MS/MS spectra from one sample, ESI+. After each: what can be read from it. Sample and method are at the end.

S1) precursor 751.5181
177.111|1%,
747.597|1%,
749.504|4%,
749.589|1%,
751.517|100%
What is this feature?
Best ion formula, uncertain: C37H76NaO13+. Another ion of the same compound would help confirm this. Retention time: 6.3 min.

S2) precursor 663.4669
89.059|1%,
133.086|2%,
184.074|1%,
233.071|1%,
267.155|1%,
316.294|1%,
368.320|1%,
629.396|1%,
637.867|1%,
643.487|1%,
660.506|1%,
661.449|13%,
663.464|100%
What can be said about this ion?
Best ion formula, uncertain: C33H68NaO11+. Another ion of the same compound would help confirm this. Retention time: 6.3 min.

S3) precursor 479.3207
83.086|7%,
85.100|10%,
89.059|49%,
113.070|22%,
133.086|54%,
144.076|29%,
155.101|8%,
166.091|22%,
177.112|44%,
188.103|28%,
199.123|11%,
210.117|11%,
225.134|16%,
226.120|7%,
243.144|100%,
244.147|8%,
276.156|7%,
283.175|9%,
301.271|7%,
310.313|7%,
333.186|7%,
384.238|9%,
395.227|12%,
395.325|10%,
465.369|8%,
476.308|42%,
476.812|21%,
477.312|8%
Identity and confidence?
Low-mass fragments fit 144.076 C5H10N3O2+, 113.070 C5H9N2O+, 89.059 C4H9O2+, 83.086 C6H11+. Often a marker: 89.059 (polyethylene glycol unit); isomers are possible. Retention time: 6.3 min.

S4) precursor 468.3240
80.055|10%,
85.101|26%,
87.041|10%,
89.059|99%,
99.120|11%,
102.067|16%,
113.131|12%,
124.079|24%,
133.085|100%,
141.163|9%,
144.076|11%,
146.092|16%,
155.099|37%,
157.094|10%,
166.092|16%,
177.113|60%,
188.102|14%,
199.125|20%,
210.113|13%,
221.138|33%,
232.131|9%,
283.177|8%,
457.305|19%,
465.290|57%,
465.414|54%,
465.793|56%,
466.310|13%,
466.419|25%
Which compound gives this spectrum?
Low-mass fragments fit 146.092 C5H12N3O2+, 141.163 C10H21+, 113.131 C8H17+, 89.059 C4H9O2+, 85.101 C6H13+. Often a marker: 89.059 (polyethylene glycol unit); isomers are possible. Retention time: 6.3 min.

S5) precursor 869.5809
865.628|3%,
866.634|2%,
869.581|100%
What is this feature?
Best ion formula, uncertain: C42H86NaO16+. Another ion of the same compound would help confirm this. Retention time: 6.3 min.

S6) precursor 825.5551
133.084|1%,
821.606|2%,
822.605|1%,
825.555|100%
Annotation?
Best ion formula, uncertain: C40H82NaO15+. Another ion of the same compound would help confirm this. Retention time: 6.4 min.

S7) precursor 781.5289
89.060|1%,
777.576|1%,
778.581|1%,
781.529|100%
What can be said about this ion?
Best ion formula, uncertain: C38H78NaO14+. Another ion of the same compound would help confirm this. Retention time: 6.4 min.

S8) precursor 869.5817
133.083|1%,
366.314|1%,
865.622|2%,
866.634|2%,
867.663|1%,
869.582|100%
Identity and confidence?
Best ion formula, uncertain: C42H86NaO16+. Another ion of the same compound would help confirm this. Retention time: 6.4 min.

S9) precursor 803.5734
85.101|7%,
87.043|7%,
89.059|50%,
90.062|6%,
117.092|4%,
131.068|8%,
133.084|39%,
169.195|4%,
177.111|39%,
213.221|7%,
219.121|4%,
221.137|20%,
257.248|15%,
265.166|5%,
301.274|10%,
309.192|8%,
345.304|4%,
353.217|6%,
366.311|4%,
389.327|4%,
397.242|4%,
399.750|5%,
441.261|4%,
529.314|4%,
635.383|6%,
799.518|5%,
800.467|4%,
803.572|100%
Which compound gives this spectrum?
Best ion formula, uncertain: C40H83O15+. Another ion of the same compound would help confirm this. Confidence 0.73. Retention time: 6.4 min.
Peak formulas, by exact mass: 803.572: precursor | 635.383: C28H59O15+ | 441.261: C27H37O5+ | 397.242: C18H37O9+ | 221.137: C10H21O5+ | 219.121: C10H19O5+ | 213.221: C14H29O+ | 177.111: C8H17O4+ | 169.195: C12H25+ | 133.084: C6H13O3+ | 89.059: C4H9O2+ | 87.043: C4H7O2+ | 85.101: C6H13+

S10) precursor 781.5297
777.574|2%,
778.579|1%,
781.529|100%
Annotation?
Best ion formula, uncertain: C38H78NaO14+. Another ion of the same compound would help confirm this. Retention time: 6.4 min.

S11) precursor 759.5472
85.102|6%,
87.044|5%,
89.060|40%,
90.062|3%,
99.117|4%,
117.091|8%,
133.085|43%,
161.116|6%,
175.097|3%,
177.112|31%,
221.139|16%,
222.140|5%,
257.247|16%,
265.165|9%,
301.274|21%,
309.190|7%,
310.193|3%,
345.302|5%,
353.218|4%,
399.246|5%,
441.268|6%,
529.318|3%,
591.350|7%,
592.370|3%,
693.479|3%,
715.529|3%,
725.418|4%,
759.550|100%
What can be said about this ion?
Low-mass fragments fit 133.085 C6H13O3+, 117.091 C6H13O2+, 99.117 C7H15+, 89.060 C4H9O2+, 87.044 C4H7O2+. Often a marker: 133.085 (polyethylene glycol unit), 89.060 (polyethylene glycol unit); isomers are possible. Retention time: 6.4 min.

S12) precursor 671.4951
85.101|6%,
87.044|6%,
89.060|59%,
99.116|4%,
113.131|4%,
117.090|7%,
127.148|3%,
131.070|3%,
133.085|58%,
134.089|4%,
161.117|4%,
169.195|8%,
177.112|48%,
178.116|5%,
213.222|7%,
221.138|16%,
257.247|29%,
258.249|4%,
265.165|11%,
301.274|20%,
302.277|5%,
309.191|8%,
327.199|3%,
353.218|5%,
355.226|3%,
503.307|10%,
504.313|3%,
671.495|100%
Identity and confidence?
Low-mass fragments fit 169.195 C12H25+, 161.117 C8H17O3+, 133.085 C6H13O3+, 131.070 C6H11O3+, 99.116 C7H15+, 89.060 C4H9O2+, 87.044 C4H7O2+, 85.101 C6H13+. Often a marker: 133.085 (polyethylene glycol unit), 89.060 (polyethylene glycol unit); isomers are possible. Retention time: 6.4 min.

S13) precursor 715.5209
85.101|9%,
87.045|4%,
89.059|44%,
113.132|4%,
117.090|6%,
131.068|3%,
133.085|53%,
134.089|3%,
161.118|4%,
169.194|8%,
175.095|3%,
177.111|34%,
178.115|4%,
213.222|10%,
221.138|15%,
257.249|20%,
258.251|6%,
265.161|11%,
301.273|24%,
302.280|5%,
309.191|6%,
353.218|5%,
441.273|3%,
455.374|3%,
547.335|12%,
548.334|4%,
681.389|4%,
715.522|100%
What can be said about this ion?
Low-mass fragments fit 169.194 C12H25+, 133.085 C6H13O3+, 117.090 C6H13O2+, 113.132 C8H17+, 89.059 C4H9O2+, 85.101 C6H13+. Often a marker: 133.085 (polyethylene glycol unit), 89.059 (polyethylene glycol unit); isomers are possible. Retention time: 6.4 min.

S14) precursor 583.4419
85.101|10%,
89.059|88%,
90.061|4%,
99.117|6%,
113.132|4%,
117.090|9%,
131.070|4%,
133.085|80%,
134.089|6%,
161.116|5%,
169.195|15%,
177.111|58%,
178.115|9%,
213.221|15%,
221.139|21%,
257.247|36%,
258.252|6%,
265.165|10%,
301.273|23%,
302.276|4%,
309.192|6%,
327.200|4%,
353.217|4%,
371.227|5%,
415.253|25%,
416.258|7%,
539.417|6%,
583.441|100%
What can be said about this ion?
Tentatively Polidocanol, CCCCCCCCCCCCOCCOCCOCCOCCOCCOCCOCCOCCOCCO or a related isomer (C30H62O10, [M+H]+). Likely class: Organooxygen compounds. Confidence 0.58. Retention time: 6.4 min.
Peak formulas, by exact mass: 583.441: precursor | 415.253: C18H39O10+ | 371.227: C16H35O9+ | 353.217: C16H33O8+ | 327.200: C14H31O8+ | 301.273: C18H37O3+ | 257.247: C16H33O2+ | 213.221: C14H29O+ | 177.111: C8H17O4+ | 169.195: C12H25+ | 161.116: C8H17O3+ | 133.085: C6H13O3+ | 131.070: C6H11O3+ | 117.090: C6H13O2+ | 113.132: C8H17+ | 99.117: C7H15+ | 89.059: C4H9O2+ | 85.101: C6H13+
Chance of each structure for C30H62O10 [M+H]+: 58% Polidocanol, CCCCCCCCCCCCOCCOCCOCCOCCOCCOCCOCCOCCOCCO | 42% none of these

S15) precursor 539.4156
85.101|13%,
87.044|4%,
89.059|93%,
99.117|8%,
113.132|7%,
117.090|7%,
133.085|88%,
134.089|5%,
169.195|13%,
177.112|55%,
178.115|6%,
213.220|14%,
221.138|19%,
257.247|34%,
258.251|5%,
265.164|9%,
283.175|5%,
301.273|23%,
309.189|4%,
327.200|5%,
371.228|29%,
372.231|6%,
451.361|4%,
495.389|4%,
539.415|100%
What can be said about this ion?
Tentatively Octaethylene glycol monododecyl ether, CCCCCCCCCCCCOCCOCCOCCOCCOCCOCCOCCOCCO or a related isomer (C28H58O9, [M+H]+). Likely class: Organooxygen compounds. Confidence 0.51. Retention time: 6.4 min.
Peak formulas, by exact mass: 539.415: precursor | 495.389: C26H55O8+ | 451.361: C24H51O7+ | 371.228: C16H35O9+ | 327.200: C14H31O8+ | 309.189: C14H29O7+ | 301.273: C18H37O3+ | 283.175: C12H27O7+ | 265.164: C12H25O6+ | 257.247: C16H33O2+ | 221.138: C10H21O5+ | 213.220: C14H29O+ | 177.112: C8H17O4+ | 169.195: C12H25+ | 133.085: C6H13O3+ | 117.090: C6H13O2+ | 113.132: C8H17+ | 99.117: C7H15+ | 89.059: C4H9O2+ | 87.044: C4H7O2+ | 85.101: C6H13+
Chance of each structure for C28H58O9 [M+H]+: 51% Octaethylene glycol monododecyl ether, CCCCCCCCCCCCOCCOCCOCCOCCOCCOCCOCCOCCO | 49% none of these

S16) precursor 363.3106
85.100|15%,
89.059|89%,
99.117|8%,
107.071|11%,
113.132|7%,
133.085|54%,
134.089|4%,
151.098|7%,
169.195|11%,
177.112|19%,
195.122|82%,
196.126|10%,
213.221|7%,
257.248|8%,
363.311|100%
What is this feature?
Tentatively 3,6,9,12-Tetraoxatetracosan-1-ol, CCCCCCCCCCCCOCCOCCOCCOCCO or a related isomer (C20H42O5, [M+H]+). Likely class: Organooxygen compounds. Confidence 0.58. Retention time: 6.5 min.
Peak formulas, by exact mass: 363.311: precursor | 213.221: C14H29O+ | 195.122: C8H19O5+ | 169.195: C12H25+ | 113.132: C8H17+ | 107.071: C4H11O3+ | 99.117: C7H15+ | 85.100: C6H13+
Chance of each structure for C20H42O5 [M+H]+: 41% 3,6,9,12-Tetraoxatetracosan-1-ol, CCCCCCCCCCCCOCCOCCOCCOCCO | 59% none of these

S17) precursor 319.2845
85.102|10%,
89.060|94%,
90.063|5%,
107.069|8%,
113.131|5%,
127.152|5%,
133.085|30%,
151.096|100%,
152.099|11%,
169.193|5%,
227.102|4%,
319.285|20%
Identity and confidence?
Likely formula C18H38O4 ([M+H]+, ion C18H39O4+). This scan alone may not settle the call. Confidence 0.78. Retention time: 6.5 min.
Peak formulas, by exact mass: 319.285: precursor | 151.096: C6H15O4+ | 113.131: C8H17+ | 107.069: C4H11O3+

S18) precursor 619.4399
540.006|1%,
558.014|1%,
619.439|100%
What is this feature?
Best ion formula, uncertain: C31H64NaO10+. Another ion of the same compound would help confirm this. Retention time: 6.5 min.

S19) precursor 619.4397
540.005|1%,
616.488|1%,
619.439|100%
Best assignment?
Best ion formula, uncertain: C31H64NaO10+. Another ion of the same compound would help confirm this. Retention time: 6.5 min.
